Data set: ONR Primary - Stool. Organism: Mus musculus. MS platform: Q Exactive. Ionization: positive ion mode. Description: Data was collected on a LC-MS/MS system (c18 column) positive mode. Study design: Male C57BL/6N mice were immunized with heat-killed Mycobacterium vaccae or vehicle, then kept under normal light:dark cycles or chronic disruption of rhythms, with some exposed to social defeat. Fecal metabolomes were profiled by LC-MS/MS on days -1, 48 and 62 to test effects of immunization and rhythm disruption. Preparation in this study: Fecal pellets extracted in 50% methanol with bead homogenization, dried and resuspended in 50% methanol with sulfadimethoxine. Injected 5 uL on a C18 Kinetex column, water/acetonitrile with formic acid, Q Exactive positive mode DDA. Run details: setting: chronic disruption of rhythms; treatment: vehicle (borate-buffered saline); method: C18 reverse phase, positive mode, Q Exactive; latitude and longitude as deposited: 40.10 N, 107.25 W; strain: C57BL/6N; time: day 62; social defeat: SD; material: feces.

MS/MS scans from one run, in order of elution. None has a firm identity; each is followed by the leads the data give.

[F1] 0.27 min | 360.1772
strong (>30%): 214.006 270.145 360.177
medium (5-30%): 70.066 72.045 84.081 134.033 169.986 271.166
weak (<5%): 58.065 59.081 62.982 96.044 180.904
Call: Small ions: 96.044 C5H6NO+, 84.081 C5H10N+, 72.045 C3H6NO+, 70.066 C4H8N+, 58.065 C3H8N+.

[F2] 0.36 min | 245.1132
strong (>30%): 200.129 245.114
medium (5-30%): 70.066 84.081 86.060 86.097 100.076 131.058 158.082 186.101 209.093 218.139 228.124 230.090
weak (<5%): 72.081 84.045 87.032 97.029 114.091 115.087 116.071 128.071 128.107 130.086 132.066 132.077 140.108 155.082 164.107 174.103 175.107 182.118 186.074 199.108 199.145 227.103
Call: Likely formula C10H16N2O5 ([M+H]+, ion C10H17N2O5+). Class: Carboxylic acids and derivatives.
Structure candidates for C10H16N2O5 [M+H]+, most likely first: Palythine, COC1=C(N)CC(O)(CO)CC1=NCC(=O)O: 0.13; Prolylglutamic acid, O=C(O)CCC(NC(=O)C1CCCN1)C(=O)O: 0.07; none of these: 0.80
Peak formulas, by exact mass: m/z 70.066 C4H8N+; m/z 72.081 C4H10N+; m/z 84.045 C4H6NO+; m/z 84.081 C5H10N+; m/z 86.060 C4H8NO+; m/z 86.097 C5H12N+; m/z 97.029 C5H5O2+; m/z 100.076 C5H10NO+; m/z 114.091 C6H12NO+; m/z 115.087 C5H11N2O+; m/z 116.071 C5H10NO2+; m/z 128.071 C6H10NO2+; m/z 128.107 C7H14NO+; m/z 130.086 C6H12NO2+; m/z 132.066 C5H10NO3+; m/z 140.108 C8H14NO+; m/z 155.082 C7H11N2O2+ loss of C3H6O3; m/z 158.082 C7H12NO3+ loss of C3H5NO2; m/z 175.107 C7H15N2O3+ loss of C3H2O2; m/z 199.108 C9H15N2O3+ loss of CH2O2; m/z 209.093 C10H13N2O3+ loss of 2 H2O; m/z 227.103 C10H15N2O4+ loss of H2O; m/z 230.090 C9H14N2O5+•; m/z 245.114 C10H17N2O5+ (precursor)

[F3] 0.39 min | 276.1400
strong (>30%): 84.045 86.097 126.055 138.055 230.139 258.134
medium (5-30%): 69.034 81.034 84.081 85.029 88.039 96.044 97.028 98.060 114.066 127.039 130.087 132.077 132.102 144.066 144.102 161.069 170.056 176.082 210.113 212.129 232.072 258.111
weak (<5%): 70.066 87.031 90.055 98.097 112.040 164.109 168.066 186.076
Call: Small ions: 132.102 C6H14NO2+, 130.087 C6H12NO2+, 98.060 C5H8NO+, 86.097 C5H12N+, 84.081 C5H10N+, 84.045 C4H6NO+, 81.034 C5H5O+, 69.034 C4H5O+. Often a marker: 86.097 (leucine or isoleucine immonium), 84.081 (lysine or pipecolate immonium), 84.045 (glutamate or glutamine fragment); isomers are possible.

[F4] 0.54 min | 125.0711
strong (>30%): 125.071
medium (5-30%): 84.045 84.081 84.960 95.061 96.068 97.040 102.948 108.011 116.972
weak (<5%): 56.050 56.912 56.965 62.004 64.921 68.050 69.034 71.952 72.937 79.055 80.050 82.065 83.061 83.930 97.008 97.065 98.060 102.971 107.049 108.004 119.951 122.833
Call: Best ion formula, uncertain: C6H9N2O+.

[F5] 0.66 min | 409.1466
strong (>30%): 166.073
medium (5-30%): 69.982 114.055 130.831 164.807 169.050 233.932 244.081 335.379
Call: Best ion formula, uncertain: C16H21N6O7+. Another ion of the same compound would help confirm this.
Peak formulas, by exact mass: m/z 114.055 C5H8NO2+; m/z 166.073 C6H8N5O+; m/z 169.050 C8H9O4+; m/z 244.081 C10H14NO6+

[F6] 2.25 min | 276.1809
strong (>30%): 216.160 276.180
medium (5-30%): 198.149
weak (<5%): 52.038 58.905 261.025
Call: Likely formula C13H25NO5 ([M+H]+, ion C13H26NO5+).
Peak formulas, by exact mass: m/z 198.149 C11H20NO2+ loss of C2H6O3; m/z 216.160 C11H22NO3+ loss of C2H4O2; m/z 276.180 C13H26NO5+ (precursor)

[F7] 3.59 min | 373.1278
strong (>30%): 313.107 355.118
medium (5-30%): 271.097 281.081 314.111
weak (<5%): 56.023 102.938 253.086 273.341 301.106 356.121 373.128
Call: Likely formula C20H20O7 ([M+H]+, ion C20H21O7+).
Peak formulas, by exact mass: m/z 271.097 C16H15O4+; m/z 281.081 C17H13O4+ loss of C3H8O3; m/z 313.107 C18H17O5+ loss of C2H4O2; m/z 355.118 C20H19O6+ loss of H2O; m/z 373.128 C20H21O7+ (precursor)

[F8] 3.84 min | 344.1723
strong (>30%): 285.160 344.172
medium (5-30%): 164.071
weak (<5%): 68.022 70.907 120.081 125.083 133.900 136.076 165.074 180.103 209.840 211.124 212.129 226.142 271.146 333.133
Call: Small ions: 136.076 C8H10NO+, 120.081 C8H10N+.

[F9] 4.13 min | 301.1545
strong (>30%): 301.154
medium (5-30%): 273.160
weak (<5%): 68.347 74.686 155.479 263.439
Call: Best ion formula, uncertain: C17H21N2O3+. A better scan would help confirm this.
Peak formulas, by exact mass: m/z 273.160 C16H21N2O2+ loss of CO; m/z 301.154 C17H21N2O3+ (precursor)

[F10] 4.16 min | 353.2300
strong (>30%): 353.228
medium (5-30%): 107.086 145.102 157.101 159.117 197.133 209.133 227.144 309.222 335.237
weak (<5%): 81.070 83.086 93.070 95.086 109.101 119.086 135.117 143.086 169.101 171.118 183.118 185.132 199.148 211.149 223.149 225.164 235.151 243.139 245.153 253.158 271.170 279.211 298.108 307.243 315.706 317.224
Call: Small ions: 171.118 C13H15+, 169.101 C13H13+, 159.117 C12H15+, 157.101 C12H13+, 145.102 C11H13+, 143.086 C11H11+, 135.117 C10H15+, 119.086 C9H11+, 109.101 C8H13+, 107.086 C8H11+, 95.086 C7H11+, 93.070 C7H9+, 83.086 C6H11+, 81.070 C6H9+.

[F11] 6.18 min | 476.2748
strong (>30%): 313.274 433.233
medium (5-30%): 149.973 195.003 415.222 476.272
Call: Tentatively the lipid LPE 16:0 (C21H44NO7P, [M+Na]+).
Peak formulas, by exact mass: m/z 195.003 C3H9NaO6P+; m/z 313.274 C19H37O3+; m/z 415.222 C19H37NaO6P+ loss of C2H7NO; m/z 433.233 C19H39NaO7P+ loss of C2H5N; m/z 476.272 C21H44NNaO7P+ (precursor)

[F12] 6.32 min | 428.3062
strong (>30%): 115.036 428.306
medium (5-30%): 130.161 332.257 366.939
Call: Likely formula C22H44O6 ([M+Na]+, ion C22H44NaO6+). What was isolated is the M+1 isotope of that ion.

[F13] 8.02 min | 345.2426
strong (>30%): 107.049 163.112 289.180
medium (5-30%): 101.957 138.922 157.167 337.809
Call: Likely formula C22H32O3 ([M+H]+, ion C22H33O3+).
Peak formulas, by exact mass: m/z 107.049 C7H7O+; m/z 163.112 C11H15O+; m/z 289.180 C18H25O3+ loss of C4H8

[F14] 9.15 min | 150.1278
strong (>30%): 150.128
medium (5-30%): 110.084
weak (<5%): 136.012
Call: Best ion formula, uncertain: C10H16N+. A better scan would help confirm this.

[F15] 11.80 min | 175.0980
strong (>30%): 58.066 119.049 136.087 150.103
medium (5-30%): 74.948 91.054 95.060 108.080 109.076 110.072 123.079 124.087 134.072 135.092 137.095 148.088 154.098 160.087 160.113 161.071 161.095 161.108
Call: Best ion formula, uncertain: C9H11N4+.
Peak formulas, by exact mass: m/z 58.066 C3H8N+; m/z 91.054 C7H7+ loss of C2H4N4; m/z 95.060 C5H7N2+ loss of C4H4N2; m/z 108.080 C7H10N+ loss of C2HN3; m/z 109.076 C6H9N2+ loss of C3H2N2; m/z 110.072 C5H8N3+ loss of C4H3N; m/z 134.072 C7H8N3+ loss of C2H3N; m/z 135.092 C8H11N2+ loss of CN2; m/z 136.087 C7H10N3+ loss of C2HN; m/z 148.088 C8H10N3+ loss of HCN

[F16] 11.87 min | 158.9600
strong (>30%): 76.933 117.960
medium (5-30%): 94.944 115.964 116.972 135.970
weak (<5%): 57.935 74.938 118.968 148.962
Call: Likely inorganic or metal-containing ion.
